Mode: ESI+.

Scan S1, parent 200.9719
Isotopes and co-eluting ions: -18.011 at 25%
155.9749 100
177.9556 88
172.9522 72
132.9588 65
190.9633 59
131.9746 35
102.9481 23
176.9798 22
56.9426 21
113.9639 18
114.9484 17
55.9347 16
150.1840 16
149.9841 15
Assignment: Likely inorganic or metal-containing ion. RT 3.4 min. Energy setting: 40.

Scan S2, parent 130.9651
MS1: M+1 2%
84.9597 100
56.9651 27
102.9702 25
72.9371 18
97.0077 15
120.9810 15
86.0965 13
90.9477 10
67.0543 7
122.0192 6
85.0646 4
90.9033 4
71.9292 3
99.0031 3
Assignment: Likely inorganic or metal-containing ion. RT 3.4 min. Energy setting: 40.

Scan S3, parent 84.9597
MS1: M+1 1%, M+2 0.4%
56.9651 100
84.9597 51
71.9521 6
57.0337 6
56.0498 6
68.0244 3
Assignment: Likely inorganic or metal-containing ion. This scan alone may not settle the call. RT 3.4 min. Energy setting: 40.

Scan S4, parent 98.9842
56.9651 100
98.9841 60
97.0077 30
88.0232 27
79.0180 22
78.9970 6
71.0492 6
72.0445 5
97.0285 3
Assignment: Not annotated. The spectrum may be mixed. RT 3.4 min. Energy setting: 40.

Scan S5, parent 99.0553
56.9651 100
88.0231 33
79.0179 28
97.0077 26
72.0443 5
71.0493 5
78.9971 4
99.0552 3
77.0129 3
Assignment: Ion formula probably C4H7N2O+. This spectrum alone may not be enough to confirm it. Some main peaks are unassigned, so the spectrum may be mixed. The spectrum may be mixed. RT 3.4 min. Energy setting: 40.

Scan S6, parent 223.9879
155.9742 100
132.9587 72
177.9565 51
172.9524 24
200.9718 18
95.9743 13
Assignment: Likely inorganic or metal-containing ion. RT 3.4 min. Energy setting: 40.

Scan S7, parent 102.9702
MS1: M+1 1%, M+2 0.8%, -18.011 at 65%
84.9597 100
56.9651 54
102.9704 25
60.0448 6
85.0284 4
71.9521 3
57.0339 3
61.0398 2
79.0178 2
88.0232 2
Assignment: Precursor loses H2O to 84.9597, CH2O2 to 56.9651. RT 3.4 min. Energy setting: 40.

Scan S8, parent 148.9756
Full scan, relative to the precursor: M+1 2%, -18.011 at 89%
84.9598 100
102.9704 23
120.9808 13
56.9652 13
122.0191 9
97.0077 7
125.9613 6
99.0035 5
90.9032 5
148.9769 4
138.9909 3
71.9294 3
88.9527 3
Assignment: Likely inorganic or metal-containing ion. RT 3.4 min. Energy setting: 40.

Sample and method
Organism: Canis lupus familiaris
Acquired on: Thermo Q Exactive Orbitrap
Material: serum
Run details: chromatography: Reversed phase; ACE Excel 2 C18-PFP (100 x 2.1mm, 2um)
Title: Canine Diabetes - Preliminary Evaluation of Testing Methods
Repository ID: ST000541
